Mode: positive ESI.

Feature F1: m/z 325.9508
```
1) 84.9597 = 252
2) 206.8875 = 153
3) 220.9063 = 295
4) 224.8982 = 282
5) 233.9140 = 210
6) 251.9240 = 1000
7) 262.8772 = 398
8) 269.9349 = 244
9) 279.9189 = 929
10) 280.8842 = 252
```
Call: Likely inorganic or metal-containing ion. RT = 779 s

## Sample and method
Acquired on: Q Exactive
Run type: blank
Method: Kinetex 1.7 um C18
Project: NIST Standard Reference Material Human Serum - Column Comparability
